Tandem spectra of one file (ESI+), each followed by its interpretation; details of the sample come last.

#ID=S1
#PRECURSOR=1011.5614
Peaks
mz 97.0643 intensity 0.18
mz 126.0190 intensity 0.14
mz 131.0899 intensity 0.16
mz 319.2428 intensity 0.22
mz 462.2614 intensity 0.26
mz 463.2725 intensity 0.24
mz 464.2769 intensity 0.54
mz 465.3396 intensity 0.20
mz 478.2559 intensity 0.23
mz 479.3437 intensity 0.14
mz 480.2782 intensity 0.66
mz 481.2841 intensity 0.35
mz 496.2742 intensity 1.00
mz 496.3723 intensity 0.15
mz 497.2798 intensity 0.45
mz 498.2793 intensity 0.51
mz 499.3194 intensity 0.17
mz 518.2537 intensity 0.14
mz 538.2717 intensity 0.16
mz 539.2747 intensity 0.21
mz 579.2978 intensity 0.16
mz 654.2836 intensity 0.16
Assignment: By mass alone: 126.0190 C5H4NO3+. Eluted at 4.5 min.

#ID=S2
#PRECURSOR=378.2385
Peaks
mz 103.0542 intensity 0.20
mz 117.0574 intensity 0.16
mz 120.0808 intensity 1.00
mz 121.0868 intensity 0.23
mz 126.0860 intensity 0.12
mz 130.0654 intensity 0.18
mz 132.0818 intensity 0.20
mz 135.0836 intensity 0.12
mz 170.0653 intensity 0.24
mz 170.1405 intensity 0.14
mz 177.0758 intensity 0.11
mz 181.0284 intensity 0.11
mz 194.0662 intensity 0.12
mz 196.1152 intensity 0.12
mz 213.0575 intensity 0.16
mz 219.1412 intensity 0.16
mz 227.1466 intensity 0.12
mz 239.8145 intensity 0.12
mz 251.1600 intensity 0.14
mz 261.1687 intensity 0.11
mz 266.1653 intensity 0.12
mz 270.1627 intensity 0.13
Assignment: C20H32N3O4+; most likely C20H31N3O4 as [M+H]+. No structure assigned. Eluted at 3.9 min.
Fragment ions: 270.1627 C18H22O2+•; 266.1653 C17H20N3+; 132.0818 C9H10N+; 130.0654 C9H8N+; 120.0808 C8H10N+; 117.0574 C8H7N+•; 103.0542 C8H7+
Possible structures for C20H31N3O4 [M+H]+ (probability): Phe-Leu-Val, CC(C)CC(NC(=O)C(N)Cc1ccccc1)C(=O)NC(C(=O)O)C(C)C 0.05; Leu-Phe-Val, CC(C)CC(N)C(=O)NC(Cc1ccccc1)C(=O)NC(C(=O)O)C(C)C 0.04; Phe-Val-Leu, CC(C)CC(NC(=O)C(NC(=O)C(N)Cc1ccccc1)C(C)C)C(=O)O 0.03; other 0.88

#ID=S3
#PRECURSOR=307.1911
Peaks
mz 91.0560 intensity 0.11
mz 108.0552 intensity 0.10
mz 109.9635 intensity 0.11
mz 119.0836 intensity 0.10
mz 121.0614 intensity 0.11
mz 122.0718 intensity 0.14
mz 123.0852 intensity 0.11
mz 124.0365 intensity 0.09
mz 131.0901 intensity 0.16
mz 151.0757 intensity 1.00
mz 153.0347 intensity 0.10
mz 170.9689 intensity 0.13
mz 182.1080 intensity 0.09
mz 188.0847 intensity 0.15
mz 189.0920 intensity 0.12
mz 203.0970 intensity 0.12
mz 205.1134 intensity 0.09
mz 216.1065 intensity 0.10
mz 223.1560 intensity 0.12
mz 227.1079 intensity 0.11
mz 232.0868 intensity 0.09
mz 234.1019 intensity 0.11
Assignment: By mass alone: 108.0552 C5H6N3+. Formula candidates: C18H27O4+ (score 0.15, explains 28%). Eluted at 4.9 min.

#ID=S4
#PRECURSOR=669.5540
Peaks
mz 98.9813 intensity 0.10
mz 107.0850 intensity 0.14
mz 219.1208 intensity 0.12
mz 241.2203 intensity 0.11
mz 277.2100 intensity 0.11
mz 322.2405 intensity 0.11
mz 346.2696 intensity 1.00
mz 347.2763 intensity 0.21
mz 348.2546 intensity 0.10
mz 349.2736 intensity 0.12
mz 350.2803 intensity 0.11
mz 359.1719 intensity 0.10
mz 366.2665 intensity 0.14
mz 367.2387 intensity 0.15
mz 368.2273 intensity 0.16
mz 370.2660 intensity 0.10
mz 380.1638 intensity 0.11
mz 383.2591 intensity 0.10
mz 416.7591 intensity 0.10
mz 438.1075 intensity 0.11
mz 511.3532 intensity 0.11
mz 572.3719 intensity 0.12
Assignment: By mass alone: 107.0850 C8H11+. Eluted at 7.7 min.

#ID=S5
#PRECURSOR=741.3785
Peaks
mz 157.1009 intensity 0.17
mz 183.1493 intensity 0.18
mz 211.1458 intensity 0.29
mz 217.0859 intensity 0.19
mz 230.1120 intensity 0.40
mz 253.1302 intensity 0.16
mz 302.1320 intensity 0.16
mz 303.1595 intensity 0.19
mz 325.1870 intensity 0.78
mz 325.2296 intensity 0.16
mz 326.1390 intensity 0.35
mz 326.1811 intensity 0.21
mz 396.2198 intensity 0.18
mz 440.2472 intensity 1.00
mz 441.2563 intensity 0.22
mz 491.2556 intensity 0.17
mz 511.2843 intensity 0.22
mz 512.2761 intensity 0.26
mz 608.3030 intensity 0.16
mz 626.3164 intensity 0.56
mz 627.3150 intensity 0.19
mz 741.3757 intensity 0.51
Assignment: By mass alone: 157.1009 C12H13+. Eluted at 3.3 min.

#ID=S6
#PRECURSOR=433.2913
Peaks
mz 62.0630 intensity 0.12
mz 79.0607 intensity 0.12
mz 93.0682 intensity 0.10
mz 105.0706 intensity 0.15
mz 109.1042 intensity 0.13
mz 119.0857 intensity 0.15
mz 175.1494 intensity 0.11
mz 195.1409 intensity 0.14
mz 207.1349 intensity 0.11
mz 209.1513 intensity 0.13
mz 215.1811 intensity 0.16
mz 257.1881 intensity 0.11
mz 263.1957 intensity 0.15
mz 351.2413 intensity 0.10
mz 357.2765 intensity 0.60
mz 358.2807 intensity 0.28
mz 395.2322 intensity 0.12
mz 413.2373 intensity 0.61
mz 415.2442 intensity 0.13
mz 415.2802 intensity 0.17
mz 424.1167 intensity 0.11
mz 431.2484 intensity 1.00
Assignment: Losses from the precursor: H2O to 415.2802. By mass alone: 119.0857 C9H11+, 105.0706 C8H9+. Eluted at 6.4 min.

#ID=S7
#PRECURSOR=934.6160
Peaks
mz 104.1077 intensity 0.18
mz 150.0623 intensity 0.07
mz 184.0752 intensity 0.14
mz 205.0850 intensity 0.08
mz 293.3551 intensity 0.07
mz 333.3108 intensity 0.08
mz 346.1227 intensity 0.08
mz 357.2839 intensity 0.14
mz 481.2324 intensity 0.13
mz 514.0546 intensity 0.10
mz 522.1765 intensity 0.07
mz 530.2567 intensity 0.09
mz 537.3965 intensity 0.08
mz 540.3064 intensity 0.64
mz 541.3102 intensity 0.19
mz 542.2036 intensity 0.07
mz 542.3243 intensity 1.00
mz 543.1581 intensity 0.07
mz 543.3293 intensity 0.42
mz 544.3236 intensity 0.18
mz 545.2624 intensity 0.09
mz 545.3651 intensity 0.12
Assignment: By mass alone: 104.1077 C5H14NO+. Commonly read as 104.1077 (choline), though other structures fit. Eluted at 6.4 min.

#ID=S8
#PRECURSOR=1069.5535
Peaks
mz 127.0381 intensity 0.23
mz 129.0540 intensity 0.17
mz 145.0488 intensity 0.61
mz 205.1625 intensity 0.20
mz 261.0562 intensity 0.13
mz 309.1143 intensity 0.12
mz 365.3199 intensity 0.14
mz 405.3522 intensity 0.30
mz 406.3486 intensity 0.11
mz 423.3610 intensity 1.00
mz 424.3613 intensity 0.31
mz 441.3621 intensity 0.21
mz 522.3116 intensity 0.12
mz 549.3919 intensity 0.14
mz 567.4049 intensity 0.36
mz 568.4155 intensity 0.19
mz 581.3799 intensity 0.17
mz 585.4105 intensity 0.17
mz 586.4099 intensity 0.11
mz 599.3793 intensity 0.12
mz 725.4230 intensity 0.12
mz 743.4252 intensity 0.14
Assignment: Likely Soyasaponin bg, CC1=C(O)C(=O)CC(OC2CC(C)(C)CC3C4=CCC5C6(C)CCC(OC7OC(C(=O)O)C(O)C(O)C7OC7OC(CO)C(O)C(O)C7OC7OC(C)C(O)C(O)C7O)C(C)(CO)C6CCC5(C)C4(C)CCC23C)O1 or a close isomer (C54H84O21, [M+H]+). Class: Prenol lipids. Eluted at 5.8 min.
Fragment ions: 743.4252 C38H63O14+; 725.4230 C42H61O10+; 599.3793 C32H55O10+; 423.3610 C30H47O+; 405.3522 C30H45+; 365.3199 C27H41+; 261.0562 C17H9O3+; 145.0488 C6H9O4+; 129.0540 C6H9O3+; 127.0381 C6H7O3+
Possible structures for C54H84O21 [M+H]+ (probability): Soyasaponin bg, CC1=C(O)C(=O)CC(OC2CC(C)(C)CC3C4=CCC5C6(C)CCC(OC7OC(C(=O)O)C(O)C(O)C7OC7OC(CO)C(O)C(O)C7OC7OC(C)C(O)C(O)C7O)C(C)(CO)C6CCC5(C)C4(C)CCC23C)O1 0.85; other 0.15

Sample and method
Organism or sample type: Mus musculus
MS platform: maXis
Preparation in this study: Tissue and swab extracts in ethanol-water (9:1) or methanol-water (1:1) with sulfa drug internal standards; reverse phase C18 LC-MS, ESI positive, maXis impact HD QTOF.
Study design: Metabolomes of organs from germ-free and specific pathogen free female mice were profiled to see how the microbiota shapes the chemistry of many body sites. Tissues were extracted with ethanol-water or methanol-water, with blanks and pooled mixes included.
Sample: genotype: specific pathogen free; extract: ethanol-water (9:1); health: healthy; method: extraction ethanol-water (9:1); C18 positive ESI; sex: female
Study: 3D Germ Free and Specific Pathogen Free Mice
